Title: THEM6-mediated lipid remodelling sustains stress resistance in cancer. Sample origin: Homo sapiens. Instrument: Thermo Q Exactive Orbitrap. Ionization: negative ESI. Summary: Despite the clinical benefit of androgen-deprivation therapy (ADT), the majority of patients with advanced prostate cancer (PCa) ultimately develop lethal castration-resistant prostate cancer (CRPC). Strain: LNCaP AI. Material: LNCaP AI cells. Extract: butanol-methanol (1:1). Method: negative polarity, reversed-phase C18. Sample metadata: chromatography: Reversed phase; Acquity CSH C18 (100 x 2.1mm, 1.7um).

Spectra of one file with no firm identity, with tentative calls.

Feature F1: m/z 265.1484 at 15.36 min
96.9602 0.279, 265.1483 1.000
Likely formula C12H26O4S ([M-H]-, ion C12H25O4S-).
Ranked candidates for C12H26O4S [M-H]-: Dodecyl sulfate, CCCCCCCCCCCCOS(=O)(=O)O, p=0.05; dodecan-5-yl hydrogen sulfate, CCCCCCCC(CCCC)OS(=O)(=O)O, p=0.04; dodecan-6-yl hydrogen sulfate, CCCCCCC(CCCCC)OS(=O)(=O)O, p=0.04; 2-methylundecyl hydrogen sulfate, CCCCCCCCCC(C)COS(=O)(=O)O, p=0.03; 7-methylundecyl hydrogen sulfate, CCCCC(C)CCCCCCOS(=O)(=O)O, p=0.03; something else, p=0.81
Peaks: 265.1483: precursor; 96.9602: HO4S-

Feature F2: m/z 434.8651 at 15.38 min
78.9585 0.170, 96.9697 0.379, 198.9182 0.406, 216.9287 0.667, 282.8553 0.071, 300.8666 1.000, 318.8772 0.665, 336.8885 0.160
Reads as inorganic or metal-containing ion.

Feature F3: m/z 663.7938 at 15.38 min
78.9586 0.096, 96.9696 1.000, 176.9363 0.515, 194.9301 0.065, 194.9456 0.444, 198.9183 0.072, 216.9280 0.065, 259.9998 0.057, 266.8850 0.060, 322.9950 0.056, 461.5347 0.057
Reads as inorganic or metal-containing ion.

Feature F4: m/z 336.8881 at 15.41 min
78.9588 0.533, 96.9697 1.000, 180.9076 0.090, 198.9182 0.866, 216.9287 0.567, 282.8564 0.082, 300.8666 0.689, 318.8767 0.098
Reads as inorganic or metal-containing ion.

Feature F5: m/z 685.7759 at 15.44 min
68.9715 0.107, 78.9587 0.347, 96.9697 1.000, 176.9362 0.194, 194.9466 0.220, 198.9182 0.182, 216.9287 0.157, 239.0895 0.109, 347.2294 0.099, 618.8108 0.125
Reads as inorganic or metal-containing ion.

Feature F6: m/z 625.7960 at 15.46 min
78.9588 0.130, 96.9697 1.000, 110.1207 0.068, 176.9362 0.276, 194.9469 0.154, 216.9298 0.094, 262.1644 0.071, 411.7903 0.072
Reads as inorganic or metal-containing ion.

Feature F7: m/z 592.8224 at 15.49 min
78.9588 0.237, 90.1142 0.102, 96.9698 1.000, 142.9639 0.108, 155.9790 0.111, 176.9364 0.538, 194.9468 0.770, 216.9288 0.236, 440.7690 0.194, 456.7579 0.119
Reads as inorganic or metal-containing ion.

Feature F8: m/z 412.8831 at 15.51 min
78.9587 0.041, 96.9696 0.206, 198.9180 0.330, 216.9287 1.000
Reads as inorganic or metal-containing ion.

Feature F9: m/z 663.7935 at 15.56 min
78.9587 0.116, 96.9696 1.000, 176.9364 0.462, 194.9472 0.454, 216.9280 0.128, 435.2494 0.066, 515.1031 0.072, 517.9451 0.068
Reads as inorganic or metal-containing ion.

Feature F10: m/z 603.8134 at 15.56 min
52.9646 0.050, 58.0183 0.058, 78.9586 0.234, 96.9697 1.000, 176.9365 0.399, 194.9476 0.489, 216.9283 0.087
Reads as inorganic or metal-containing ion.

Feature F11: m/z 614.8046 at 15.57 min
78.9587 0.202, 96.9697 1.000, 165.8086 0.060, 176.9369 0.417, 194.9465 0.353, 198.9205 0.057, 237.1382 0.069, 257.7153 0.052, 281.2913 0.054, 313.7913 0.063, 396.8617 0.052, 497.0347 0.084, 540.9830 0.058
Reads as inorganic or metal-containing ion.

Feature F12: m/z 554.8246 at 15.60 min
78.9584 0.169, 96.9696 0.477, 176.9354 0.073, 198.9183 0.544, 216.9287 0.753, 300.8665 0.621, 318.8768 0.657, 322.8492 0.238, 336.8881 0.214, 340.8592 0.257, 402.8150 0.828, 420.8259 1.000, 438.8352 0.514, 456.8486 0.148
Reads as inorganic or metal-containing ion.

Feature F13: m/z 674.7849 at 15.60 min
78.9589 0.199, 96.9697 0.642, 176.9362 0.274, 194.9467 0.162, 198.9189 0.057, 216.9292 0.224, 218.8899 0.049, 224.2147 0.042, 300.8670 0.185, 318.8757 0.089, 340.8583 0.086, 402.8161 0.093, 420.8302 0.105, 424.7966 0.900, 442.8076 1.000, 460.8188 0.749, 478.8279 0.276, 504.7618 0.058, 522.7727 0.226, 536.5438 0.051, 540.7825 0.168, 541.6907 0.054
Reads as inorganic or metal-containing ion.

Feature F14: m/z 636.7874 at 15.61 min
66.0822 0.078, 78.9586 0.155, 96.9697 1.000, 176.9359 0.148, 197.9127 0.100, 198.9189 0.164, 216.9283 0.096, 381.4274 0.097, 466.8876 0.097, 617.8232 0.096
Reads as inorganic or metal-containing ion.

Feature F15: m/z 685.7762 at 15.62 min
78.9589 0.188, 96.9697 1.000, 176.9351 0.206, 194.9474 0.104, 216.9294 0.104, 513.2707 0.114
Reads as inorganic or metal-containing ion.

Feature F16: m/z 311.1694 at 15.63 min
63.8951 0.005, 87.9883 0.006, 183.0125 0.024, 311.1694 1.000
Likely formula C17H28O3S ([M-H]-, ion C17H27O3S-). Likely class: Benzene and substituted derivatives.
Ranked candidates for C17H28O3S [M-H]-: C11-LAS, CCCCCCC(CCCC)c1ccc(S(=O)(=O)O)cc1, p=0.24; 4-undecan-3-ylbenzenesulfonic acid, CCCCCCCCC(CC)c1ccc(S(=O)(=O)O)cc1, p=0.12; 4-undecylbenzenesulfonic acid, CCCCCCCCCCCc1ccc(S(=O)(=O)O)cc1, p=0.06; something else, p=0.58
Peaks: 311.1694: precursor; 183.0125: C8H7O3S-

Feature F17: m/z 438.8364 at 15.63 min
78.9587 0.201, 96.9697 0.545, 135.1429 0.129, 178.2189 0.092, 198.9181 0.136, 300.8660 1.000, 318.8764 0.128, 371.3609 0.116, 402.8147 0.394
Reads as inorganic or metal-containing ion.

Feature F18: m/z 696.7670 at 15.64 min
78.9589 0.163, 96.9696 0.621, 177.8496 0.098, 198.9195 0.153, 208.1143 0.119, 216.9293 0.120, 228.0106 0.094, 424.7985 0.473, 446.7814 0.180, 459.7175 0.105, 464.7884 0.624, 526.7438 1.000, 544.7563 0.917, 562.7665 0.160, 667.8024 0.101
Reads as inorganic or metal-containing ion.

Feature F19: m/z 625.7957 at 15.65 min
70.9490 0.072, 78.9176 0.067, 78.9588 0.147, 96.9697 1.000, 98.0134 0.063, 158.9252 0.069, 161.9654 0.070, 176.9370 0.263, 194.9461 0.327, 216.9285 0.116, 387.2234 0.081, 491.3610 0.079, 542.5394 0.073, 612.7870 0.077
Reads as inorganic or metal-containing ion.

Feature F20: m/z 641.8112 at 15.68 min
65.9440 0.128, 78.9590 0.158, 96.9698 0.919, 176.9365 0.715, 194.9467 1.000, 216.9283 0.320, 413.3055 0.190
Reads as inorganic or metal-containing ion.

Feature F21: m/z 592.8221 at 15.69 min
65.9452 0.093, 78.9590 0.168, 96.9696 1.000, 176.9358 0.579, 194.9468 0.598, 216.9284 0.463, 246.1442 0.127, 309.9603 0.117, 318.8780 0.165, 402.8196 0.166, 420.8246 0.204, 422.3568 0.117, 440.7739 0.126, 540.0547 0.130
Reads as inorganic or metal-containing ion.

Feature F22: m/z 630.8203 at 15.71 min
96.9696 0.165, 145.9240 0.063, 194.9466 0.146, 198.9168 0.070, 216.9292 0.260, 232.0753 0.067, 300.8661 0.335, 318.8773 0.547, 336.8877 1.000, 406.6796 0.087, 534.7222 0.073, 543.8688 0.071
Reads as inorganic or metal-containing ion.
